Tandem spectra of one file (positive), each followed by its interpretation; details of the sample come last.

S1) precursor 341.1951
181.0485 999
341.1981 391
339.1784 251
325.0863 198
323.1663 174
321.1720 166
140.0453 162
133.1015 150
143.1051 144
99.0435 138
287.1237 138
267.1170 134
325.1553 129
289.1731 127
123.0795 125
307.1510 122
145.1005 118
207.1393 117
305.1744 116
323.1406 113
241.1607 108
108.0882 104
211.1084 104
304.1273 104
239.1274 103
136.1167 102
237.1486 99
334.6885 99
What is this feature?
Ion formula probably C18H29O6+. This scan alone may not settle the call. Elutes at 3.2 min.

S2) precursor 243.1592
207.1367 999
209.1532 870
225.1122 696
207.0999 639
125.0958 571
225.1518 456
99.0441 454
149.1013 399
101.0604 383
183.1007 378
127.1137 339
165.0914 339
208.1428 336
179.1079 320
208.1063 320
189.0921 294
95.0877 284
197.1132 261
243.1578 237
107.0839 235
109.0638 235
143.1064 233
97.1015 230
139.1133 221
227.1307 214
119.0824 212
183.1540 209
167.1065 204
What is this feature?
Composition C13H23O4+; not identified further. This scan alone may not settle the call. Elutes at 3.2 min.

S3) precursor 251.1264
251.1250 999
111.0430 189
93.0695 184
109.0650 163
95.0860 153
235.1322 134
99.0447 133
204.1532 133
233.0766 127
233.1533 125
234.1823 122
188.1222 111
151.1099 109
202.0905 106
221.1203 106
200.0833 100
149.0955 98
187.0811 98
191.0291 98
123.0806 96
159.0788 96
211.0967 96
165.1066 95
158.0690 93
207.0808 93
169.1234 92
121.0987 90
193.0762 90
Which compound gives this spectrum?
Ion formula probably C12H20NaO4+. This scan alone may not settle the call. Elutes at 3.2 min.

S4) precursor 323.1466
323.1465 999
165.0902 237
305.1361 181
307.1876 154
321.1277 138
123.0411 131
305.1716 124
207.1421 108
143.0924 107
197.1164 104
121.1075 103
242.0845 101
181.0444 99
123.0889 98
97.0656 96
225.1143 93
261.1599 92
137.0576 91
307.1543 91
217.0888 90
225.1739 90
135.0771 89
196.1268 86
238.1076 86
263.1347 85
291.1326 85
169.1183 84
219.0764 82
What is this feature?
Ion formula probably C15H24NaO6+. The call may need more than this one scan. Elutes at 3.2 min.

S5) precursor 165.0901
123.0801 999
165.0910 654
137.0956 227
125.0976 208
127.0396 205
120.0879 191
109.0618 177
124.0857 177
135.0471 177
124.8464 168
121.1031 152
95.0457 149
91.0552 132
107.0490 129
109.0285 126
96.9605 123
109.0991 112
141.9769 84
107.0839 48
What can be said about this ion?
Ion formula probably C10H13O2+. This scan alone may not settle the call. Elutes at 3.2 min.

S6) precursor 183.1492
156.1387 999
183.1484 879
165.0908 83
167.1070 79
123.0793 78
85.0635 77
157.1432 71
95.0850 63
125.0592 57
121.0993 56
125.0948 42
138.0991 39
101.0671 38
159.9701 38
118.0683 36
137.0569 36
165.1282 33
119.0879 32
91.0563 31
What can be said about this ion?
Ion C10H19N2O+, likely [M+H]+ of C10H18N2O; structure open. Elutes at 3.2 min.
Fragment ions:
  m/z 183.1484 precursor
  m/z 156.1387 C9H18NO+
  m/z 95.0850 C7H11+

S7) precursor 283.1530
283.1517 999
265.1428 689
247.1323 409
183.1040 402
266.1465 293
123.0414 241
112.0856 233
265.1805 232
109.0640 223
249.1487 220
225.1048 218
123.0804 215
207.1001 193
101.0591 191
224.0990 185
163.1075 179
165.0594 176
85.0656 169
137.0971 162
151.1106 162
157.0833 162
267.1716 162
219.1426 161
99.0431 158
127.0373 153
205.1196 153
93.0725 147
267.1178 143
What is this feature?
Mass differences fit H2O to 265.1428, 2 H2O to 247.1323, C5H8O4 to 151.1106. Small ions: 163.1075 C6H15N2O3+, 85.0656 C5H9O+. Formula: undetermined. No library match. Elutes at 3.2 min.

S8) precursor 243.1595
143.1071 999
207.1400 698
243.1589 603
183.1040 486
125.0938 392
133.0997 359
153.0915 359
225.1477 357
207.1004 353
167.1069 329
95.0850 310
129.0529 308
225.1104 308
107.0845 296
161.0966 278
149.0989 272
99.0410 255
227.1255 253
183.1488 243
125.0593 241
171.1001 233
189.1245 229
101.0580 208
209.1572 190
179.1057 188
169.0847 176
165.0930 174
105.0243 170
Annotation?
Composition C13H23O4+; not identified further. This scan alone may not settle the call. Elutes at 3.2 min.

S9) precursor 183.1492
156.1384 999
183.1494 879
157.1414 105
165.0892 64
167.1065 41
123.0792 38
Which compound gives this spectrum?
Ion C10H19N2O+, likely [M+H]+ of C10H18N2O; structure open. This scan alone may not settle the call. Elutes at 3.2 min.
Fragment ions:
  m/z 183.1494 precursor
  m/z 156.1384 C9H18NO+

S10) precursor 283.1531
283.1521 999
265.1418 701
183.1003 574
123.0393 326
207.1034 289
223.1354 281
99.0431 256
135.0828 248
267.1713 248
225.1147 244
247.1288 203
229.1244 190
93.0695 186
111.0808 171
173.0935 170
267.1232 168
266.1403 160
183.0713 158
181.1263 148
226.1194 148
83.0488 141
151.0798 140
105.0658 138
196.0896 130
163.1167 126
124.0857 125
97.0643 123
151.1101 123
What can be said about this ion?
Ion formula probably C15H23O5+. Elutes at 3.3 min.

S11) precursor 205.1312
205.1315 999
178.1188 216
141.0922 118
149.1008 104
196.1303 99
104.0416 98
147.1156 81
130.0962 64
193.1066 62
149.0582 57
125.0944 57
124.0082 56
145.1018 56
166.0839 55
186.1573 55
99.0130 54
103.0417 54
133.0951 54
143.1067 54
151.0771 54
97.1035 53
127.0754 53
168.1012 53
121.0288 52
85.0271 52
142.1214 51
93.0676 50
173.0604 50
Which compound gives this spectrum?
Ion formula probably C10H18N2NaO+. This ion alone may not settle the call. Elutes at 3.3 min.

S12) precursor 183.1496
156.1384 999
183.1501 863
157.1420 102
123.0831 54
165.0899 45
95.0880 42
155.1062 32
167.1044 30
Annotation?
Ion C10H19N2O+, likely [M+H]+ of C10H18N2O; structure open. This scan alone may not settle the call. Elutes at 3.3 min.
Fragment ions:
  m/z 183.1501 precursor
  m/z 156.1384 C9H18NO+

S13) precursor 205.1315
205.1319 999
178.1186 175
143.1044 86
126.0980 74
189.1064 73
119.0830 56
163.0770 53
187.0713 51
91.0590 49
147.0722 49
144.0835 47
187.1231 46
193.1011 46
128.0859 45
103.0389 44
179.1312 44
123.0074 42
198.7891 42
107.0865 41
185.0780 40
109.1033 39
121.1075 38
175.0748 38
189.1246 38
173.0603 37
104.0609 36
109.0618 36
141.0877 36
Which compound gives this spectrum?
Ion formula probably C10H18N2NaO+. This ion alone may not settle the call. Elutes at 3.3 min.

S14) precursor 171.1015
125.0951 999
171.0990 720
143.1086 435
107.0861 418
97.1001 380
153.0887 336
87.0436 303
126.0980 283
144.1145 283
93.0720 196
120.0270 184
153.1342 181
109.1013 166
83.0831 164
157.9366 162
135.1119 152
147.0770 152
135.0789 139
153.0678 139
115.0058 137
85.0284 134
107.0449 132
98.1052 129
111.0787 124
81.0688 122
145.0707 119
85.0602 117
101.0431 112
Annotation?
Mass differences fit CH2O2 to 125.0951, CH2O2 + H2O to 107.0861, C2H2O3 to 97.1001. Small ions: 109.1013 C8H13+, 107.0861 C8H11+, 87.0436 C4H7O2+, 85.0284 C4H5O2+. Formula: undetermined. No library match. Elutes at 3.3 min.

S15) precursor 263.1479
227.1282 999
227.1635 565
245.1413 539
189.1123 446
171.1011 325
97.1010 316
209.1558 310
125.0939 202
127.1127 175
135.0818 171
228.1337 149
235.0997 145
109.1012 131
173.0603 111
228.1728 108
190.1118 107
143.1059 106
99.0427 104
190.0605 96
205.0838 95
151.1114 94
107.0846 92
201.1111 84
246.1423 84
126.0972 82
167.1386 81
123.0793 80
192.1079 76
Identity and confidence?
Ion formula probably C12H23O6+. This scan alone may not settle the call. Elutes at 3.3 min.

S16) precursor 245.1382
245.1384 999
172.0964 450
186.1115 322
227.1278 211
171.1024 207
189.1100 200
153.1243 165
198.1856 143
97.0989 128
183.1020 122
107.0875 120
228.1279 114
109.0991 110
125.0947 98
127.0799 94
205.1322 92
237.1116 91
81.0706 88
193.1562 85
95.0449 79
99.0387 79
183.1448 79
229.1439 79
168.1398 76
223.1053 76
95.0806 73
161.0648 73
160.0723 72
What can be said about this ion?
Composition C12H21O5+; not identified further. This scan alone may not settle the call. Some main peaks are unassigned, so the spectrum may be mixed. Elutes at 3.3 min.

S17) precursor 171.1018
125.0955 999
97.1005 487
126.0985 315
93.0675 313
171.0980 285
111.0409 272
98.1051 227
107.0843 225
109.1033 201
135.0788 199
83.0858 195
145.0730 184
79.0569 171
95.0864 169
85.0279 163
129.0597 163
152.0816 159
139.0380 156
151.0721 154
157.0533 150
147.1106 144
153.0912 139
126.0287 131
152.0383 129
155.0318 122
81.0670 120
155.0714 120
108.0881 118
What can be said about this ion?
Composition C9H15O3+; not identified further. Some main peaks are unassigned, so the spectrum may be mixed. Elutes at 3.3 min.

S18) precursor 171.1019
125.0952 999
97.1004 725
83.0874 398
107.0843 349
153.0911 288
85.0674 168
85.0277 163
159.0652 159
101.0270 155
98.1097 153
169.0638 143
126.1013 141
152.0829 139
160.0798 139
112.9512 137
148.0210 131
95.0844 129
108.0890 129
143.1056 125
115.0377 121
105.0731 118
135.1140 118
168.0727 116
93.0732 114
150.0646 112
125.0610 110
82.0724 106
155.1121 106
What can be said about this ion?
Composition C9H15O3+; not identified further. Elutes at 3.3 min.

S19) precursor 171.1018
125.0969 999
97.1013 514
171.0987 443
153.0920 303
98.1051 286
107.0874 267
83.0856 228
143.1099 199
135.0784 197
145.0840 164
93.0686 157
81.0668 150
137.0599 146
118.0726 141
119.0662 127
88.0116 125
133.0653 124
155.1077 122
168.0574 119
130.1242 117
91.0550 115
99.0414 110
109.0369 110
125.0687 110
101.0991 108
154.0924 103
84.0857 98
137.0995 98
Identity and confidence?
Composition C9H15O3+; not identified further. Elutes at 3.3 min.

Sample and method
Listed for the study as a whole: Homo sapiens, environmental samples
Mass spectrometer: maXis
Preparation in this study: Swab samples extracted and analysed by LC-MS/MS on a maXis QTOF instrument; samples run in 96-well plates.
Material: house floor surface
Study: Amazon skin and environmental samples
Tags: Amazon, skin, environment
